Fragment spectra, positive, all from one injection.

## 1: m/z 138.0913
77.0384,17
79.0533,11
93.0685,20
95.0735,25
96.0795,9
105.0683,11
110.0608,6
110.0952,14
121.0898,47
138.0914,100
Ion formula C8H12NO+; adduct and structure open. This scan alone may not settle the call. Retention 13.0 min.

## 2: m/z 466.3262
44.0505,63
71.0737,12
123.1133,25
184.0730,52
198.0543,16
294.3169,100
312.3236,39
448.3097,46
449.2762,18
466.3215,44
Tentative composition C23H49NO6P+. This scan alone may not settle the call. Retention 13.2 min.

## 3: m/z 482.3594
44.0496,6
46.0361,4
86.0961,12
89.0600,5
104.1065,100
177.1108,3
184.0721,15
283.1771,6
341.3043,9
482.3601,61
Probably LPC O-16:0, C24H52NO6P, as [M+H]+. Retention 13.3 min.
Annotated peaks: 482.3601 precursor | 341.3043 C21H41O3+ | 184.0721 C5H15NO4P+ | 104.1065 C5H14NO+ | 86.0961 C5H12N+ | 44.0496 C2H6N+

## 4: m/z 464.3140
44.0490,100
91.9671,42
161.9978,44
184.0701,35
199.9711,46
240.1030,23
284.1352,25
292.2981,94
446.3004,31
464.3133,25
Tentative composition C23H47NO6P+. This scan alone may not settle the call. Retention 13.3 min.

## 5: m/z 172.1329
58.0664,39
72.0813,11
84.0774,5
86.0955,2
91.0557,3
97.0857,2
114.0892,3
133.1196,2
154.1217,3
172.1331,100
Likely formula C9H17NO2 ([M+H]+, ion C9H18NO2+). Retention 13.4 min.

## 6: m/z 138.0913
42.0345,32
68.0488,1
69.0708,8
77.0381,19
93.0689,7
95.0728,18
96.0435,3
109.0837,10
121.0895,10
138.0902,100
Likely formula C8H11NO ([M+H]+, ion C8H12NO+). Retention 13.6 min.
Annotated peaks: 138.0902 precursor | 96.0435 C5H6NO+ | 93.0689 C7H9+ | 77.0381 C6H5+ | 69.0708 C5H9+ | 68.0488 C4H6N+ | 42.0345 C2H4N+
Chance of each structure for C8H11NO [M+H]+: Tyramine, NCCc1ccc(O)cc1 0.13 | m-Tyramine, NCCc1cccc(O)c1 0.03 | 2-(furan-2-yl)pyrrolidine, c1coc(C2CCCN2)c1 0.03 | other 0.81

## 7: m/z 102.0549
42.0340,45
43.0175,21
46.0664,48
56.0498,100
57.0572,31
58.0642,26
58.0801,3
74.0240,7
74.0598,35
Likely formula C4H7NO2 ([M+H]+, ion C4H8NO2+). Retention 14.0 min.
Annotated peaks: 74.0598 C3H8NO+ | 74.0240 C2H4NO2+ | 58.0642 C3H8N+ | 56.0498 C3H6N+ | 43.0175 C2H3O+ | 42.0340 C2H4N+
Chance of each structure for C4H7NO2 [M+H]+: 3-(dimethylamino)oxiran-2-one, CN(C)C1OC1=O 0.10 | 1-methylaziridine-2-carboxylic acid, CN1CC1C(=O)O 0.07 | other 0.83

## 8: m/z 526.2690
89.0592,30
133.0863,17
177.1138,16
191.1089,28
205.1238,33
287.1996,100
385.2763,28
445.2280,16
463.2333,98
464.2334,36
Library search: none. No confident formula. By mass alone: 133.0863 C6H13O3+, 89.0592 C4H9O2+. Possible markers: 133.0863 (polyethylene glycol unit), 89.0592 (polyethylene glycol unit). Retention 14.2 min.

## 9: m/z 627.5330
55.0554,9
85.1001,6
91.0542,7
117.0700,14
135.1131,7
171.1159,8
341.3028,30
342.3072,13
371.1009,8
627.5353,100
Tentative composition C41H71O4+. Retention 14.3 min.

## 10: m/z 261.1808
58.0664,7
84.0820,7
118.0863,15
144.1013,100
Tentative composition C12H25N2O4+. Retention 14.4 min.
Annotated peaks: 144.1013 C7H14NO2+ | 118.0863 C5H12NO2+

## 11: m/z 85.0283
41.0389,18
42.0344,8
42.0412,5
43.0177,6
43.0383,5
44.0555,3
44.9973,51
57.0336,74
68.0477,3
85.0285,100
Tentative composition C4H5O2+. Possibly formed in the source. Retention 14.7 min.
Annotated peaks: 85.0285 precursor | 57.0336 C3H5O+ | 44.9973 CHO2+ | 43.0177 C2H3O+ | 41.0389 C3H5+

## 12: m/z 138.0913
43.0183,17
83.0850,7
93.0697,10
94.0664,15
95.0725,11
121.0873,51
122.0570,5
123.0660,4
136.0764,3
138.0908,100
Ion formula C8H12NO+; adduct and structure open. This scan alone may not settle the call. Retention 14.8 min.

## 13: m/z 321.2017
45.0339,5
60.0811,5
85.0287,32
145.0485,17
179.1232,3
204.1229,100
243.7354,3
Tentative composition C14H29N2O6+. Retention 14.8 min.
Annotated peaks: 204.1229 C9H18NO4+ | 145.0485 C6H9O4+ | 85.0287 C4H5O2+ | 60.0811 C3H10N+ | 45.0339 C2H5O+

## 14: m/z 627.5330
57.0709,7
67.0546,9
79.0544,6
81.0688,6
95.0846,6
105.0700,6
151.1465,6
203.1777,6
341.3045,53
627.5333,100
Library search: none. No confident formula. By mass alone: 105.0700 C8H9+, 79.0544 C6H7+, 67.0546 C5H7+. Retention 15.1 min.

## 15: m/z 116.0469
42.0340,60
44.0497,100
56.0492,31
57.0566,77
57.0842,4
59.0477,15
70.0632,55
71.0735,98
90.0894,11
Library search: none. No confident formula. By mass alone: 44.0497 C2H6N+, 42.0340 C2H4N+. Retention 16.3 min.

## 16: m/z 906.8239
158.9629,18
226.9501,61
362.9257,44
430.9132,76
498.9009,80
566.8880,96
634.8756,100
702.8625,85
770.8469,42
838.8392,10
Probably not a sample metabolite as such: salt cluster ion, C13H13O26Na14+. Retention 16.4 min.

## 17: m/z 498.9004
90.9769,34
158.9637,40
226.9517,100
Probably not a sample metabolite as such: salt cluster ion, C7H3O10F6Na6+. Retention 16.5 min.

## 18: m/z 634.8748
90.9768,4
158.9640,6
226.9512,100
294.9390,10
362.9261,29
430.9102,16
Reads as inorganic or metal-containing ion. Retention 16.7 min.

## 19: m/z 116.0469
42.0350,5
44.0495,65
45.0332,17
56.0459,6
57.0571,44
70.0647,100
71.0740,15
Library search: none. No confident formula. By mass alone: 45.0332 C2H5O+, 44.0495 C2H6N+. Retention 16.8 min.

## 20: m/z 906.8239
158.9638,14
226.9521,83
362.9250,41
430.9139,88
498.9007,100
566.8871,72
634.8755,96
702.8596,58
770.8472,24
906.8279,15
Probably not a sample metabolite as such: salt cluster ion, C13H13O26Na14+. Retention 17.0 min.

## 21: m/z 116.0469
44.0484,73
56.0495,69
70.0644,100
Tentative composition C6H7NNa+. Retention 17.5 min.

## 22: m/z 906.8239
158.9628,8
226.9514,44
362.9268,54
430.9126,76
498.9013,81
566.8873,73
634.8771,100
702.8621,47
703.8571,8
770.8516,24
Probably not a sample metabolite as such: salt cluster ion, C13H13O26Na14+. Retention 17.6 min.

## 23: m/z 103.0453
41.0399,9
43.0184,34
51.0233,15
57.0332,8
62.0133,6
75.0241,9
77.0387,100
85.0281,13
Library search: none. No confident formula. Retention 17.7 min.

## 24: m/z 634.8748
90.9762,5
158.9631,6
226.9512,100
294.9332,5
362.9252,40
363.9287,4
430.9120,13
Reads as inorganic or metal-containing ion. Retention 17.8 min.

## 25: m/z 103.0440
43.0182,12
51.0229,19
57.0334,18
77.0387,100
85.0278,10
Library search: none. No confident formula. Retention 17.8 min.

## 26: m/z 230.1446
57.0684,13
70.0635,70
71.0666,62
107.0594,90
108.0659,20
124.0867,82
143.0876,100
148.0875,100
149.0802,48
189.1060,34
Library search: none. No confident formula. By mass alone: 124.0867 C6H10N3+. Retention 18.0 min.

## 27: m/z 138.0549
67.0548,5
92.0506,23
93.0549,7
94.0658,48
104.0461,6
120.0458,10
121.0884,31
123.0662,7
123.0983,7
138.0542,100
Ion formula C7H8NO2+; adduct and structure open. Retention 18.0 min.

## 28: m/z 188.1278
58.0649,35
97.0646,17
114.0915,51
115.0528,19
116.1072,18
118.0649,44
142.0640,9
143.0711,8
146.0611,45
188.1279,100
Tentative composition C9H18NO3+. Retention 18.1 min.
Annotated peaks: 188.1279 precursor | 118.0649 C8H8N+ | 116.1072 C6H14NO+ | 114.0915 C6H12NO+ | 97.0646 C6H9O+ | 58.0649 C3H8N+

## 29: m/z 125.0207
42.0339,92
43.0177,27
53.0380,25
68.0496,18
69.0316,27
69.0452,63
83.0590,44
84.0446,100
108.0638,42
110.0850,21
Ion formula C4H6NaO3+; adduct and structure open. This ion alone may not settle the call. Some main peaks are unassigned, so the spectrum may be mixed. Retention 18.2 min.

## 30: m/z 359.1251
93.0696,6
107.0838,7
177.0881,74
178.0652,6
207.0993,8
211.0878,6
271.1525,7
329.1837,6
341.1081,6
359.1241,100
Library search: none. No confident formula. By mass alone: 93.0696 C7H9+. Retention 18.4 min.

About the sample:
Organism or sample type: Homo sapiens
MS platform: 6545 Q-TOF LC/MS
Dose: 10 uL injection
Title: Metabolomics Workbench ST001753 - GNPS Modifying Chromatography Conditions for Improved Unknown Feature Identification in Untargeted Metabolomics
